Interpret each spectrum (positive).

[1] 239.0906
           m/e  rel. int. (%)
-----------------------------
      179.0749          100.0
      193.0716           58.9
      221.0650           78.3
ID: Ion formula probably C12H15O5+. This scan alone may not settle the call. Some main peaks are unassigned, so the spectrum may be mixed. tR 10.2 min.

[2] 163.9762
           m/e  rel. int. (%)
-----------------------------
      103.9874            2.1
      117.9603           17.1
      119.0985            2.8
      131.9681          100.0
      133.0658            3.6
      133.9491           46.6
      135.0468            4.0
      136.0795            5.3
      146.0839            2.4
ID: Likely inorganic or metal-containing ion. This scan alone may not settle the call. Confidence 0.71. tR 8.6 min.

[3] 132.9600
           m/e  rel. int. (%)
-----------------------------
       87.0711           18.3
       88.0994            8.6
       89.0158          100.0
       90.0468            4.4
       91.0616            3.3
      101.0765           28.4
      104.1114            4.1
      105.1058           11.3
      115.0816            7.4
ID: Likely inorganic or metal-containing ion. This scan alone may not settle the call. Confidence 0.78. tR 7.9 min.

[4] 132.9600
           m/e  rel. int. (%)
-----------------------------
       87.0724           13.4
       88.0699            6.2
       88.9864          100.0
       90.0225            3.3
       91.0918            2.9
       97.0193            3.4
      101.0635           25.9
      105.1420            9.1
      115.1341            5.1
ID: Likely inorganic or metal-containing ion. This scan alone may not settle the call. Confidence 0.78. tR 8.3 min.

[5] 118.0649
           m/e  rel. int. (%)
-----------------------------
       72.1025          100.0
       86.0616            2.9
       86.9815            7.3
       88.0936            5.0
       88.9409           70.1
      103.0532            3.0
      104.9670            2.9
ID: Ion formula probably C8H8N+. This scan alone may not settle the call. Some main peaks are unassigned, so the spectrum may be mixed. tR 8.9 min.

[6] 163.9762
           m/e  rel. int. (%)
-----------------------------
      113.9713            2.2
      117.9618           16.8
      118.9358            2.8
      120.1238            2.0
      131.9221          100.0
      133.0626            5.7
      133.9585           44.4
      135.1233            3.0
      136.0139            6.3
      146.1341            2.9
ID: Likely inorganic or metal-containing ion. This scan alone may not settle the call. Confidence 0.78. tR 9.2 min.

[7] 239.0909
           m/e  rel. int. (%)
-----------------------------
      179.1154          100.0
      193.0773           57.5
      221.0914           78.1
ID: Ion formula probably C12H15O5+. This scan alone may not settle the call. Some main peaks are unassigned, so the spectrum may be mixed. tR 10.2 min.

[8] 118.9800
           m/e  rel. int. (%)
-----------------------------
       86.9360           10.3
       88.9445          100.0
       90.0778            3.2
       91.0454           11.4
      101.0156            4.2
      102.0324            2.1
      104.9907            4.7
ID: Likely inorganic or metal-containing ion. This scan alone may not settle the call. Confidence 0.78. tR 8.6 min.

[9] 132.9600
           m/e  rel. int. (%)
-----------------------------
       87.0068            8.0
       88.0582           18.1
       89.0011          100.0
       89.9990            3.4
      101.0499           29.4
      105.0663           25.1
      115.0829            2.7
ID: Likely inorganic or metal-containing ion. This scan alone may not settle the call. Confidence 0.78. tR 9.8 min.

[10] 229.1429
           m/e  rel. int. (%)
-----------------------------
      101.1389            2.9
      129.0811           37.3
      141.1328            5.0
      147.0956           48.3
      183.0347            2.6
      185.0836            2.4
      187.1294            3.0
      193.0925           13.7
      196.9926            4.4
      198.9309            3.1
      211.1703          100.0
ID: Ion formula C12H21O4+; adduct and structure open. This scan alone may not settle the call. Some main peaks are unassigned, so the spectrum may be mixed. tR 8.6 min.

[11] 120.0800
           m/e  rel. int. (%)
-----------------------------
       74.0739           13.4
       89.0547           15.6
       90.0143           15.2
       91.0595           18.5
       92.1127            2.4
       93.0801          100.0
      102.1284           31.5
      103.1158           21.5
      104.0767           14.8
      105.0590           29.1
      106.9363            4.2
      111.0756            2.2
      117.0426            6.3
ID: Ion formula probably C8H10N+. This scan alone may not settle the call. Some main peaks are unassigned, so the spectrum may be mixed. tR 8.3 min.

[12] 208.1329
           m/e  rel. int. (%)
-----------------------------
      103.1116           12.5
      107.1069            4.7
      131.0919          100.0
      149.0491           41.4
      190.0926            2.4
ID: Ion formula probably C12H18NO2+. This scan alone may not settle the call. Some main peaks are unassigned, so the spectrum may be mixed. tR 8.5 min.

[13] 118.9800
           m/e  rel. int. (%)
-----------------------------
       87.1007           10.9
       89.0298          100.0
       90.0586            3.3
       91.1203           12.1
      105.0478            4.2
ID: Likely inorganic or metal-containing ion. This scan alone may not settle the call. Confidence 0.78. tR 9.9 min.

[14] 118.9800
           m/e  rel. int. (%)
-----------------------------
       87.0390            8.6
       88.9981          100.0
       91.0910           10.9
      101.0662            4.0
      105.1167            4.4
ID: Likely inorganic or metal-containing ion. This scan alone may not settle the call. Confidence 0.78. tR 8.2 min.

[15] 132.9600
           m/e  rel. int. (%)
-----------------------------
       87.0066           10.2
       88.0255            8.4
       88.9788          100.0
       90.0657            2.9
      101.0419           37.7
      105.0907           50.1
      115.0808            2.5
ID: Likely inorganic or metal-containing ion. This scan alone may not settle the call. Confidence 0.78. tR 10.2 min.

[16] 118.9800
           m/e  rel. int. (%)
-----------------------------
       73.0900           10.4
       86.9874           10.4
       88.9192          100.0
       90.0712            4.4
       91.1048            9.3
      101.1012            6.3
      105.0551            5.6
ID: Likely inorganic or metal-containing ion. Confidence 0.80. tR 9.0 min.

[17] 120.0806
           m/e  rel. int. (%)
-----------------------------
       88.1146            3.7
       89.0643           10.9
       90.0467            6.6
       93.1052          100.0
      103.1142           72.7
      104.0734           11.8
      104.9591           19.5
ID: Ion formula C8H10N+; adduct and structure open. This scan alone may not settle the call. Some main peaks are unassigned, so the spectrum may be mixed. tR 7.8 min.

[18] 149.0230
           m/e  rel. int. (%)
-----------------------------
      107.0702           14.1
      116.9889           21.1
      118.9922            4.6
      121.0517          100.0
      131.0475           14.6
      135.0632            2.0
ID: Ion formula probably C8H5O3+. This scan alone may not settle the call. Some main peaks are unassigned, so the spectrum may be mixed. tR 7.8 min.

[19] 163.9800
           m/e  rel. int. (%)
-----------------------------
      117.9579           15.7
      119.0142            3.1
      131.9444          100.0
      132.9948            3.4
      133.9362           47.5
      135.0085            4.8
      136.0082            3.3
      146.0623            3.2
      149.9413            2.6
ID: Likely inorganic or metal-containing ion. This scan alone may not settle the call. Confidence 0.78. tR 8.3 min.

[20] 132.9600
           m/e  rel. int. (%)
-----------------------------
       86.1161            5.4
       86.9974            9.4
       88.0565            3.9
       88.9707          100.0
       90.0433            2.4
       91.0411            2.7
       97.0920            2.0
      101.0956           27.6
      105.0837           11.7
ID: Likely inorganic or metal-containing ion. This scan alone may not settle the call. Confidence 0.78. tR 9.3 min.

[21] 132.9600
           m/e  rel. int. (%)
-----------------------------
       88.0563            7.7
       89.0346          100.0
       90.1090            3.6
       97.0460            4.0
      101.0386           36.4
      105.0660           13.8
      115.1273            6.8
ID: Likely inorganic or metal-containing ion. This scan alone may not settle the call. Confidence 0.78. tR 8.6 min.

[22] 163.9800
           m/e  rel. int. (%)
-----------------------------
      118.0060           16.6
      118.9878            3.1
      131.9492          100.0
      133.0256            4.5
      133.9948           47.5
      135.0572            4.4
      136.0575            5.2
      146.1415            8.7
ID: Reads as iron adduct ion (FeC6H6NO+). This scan alone may not settle the call. Confidence 0.89. tR 9.4 min.

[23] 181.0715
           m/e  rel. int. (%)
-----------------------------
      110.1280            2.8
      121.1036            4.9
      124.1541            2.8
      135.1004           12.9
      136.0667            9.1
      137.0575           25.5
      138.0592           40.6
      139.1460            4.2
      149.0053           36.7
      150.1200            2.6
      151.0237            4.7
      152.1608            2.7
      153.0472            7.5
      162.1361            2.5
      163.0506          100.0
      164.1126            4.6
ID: Ion formula probably C7H9N4O2+. This scan alone may not settle the call. Some main peaks are unassigned, so the spectrum may be mixed. tR 8.7 min.

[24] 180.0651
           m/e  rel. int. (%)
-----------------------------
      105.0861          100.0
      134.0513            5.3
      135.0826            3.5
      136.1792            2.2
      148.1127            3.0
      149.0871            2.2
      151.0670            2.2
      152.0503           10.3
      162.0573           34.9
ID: Ion formula C9H10NO3+; adduct and structure open. This scan alone may not settle the call. Some main peaks are unassigned, so the spectrum may be mixed. tR 9.5 min.

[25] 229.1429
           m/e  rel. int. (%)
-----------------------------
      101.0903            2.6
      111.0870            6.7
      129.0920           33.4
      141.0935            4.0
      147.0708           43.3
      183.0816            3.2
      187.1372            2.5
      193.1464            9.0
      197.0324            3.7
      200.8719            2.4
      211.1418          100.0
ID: Ion formula probably C12H21O4+. This scan alone may not settle the call. Some main peaks are unassigned, so the spectrum may be mixed. tR 9.1 min.

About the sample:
Mass spectrometer: LTQ Orbitrap Velos (Thermo Scientific)
Run type: pooled QC
Title: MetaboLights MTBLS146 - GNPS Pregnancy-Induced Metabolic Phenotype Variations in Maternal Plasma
Tags: Homo sapiens
MassIVE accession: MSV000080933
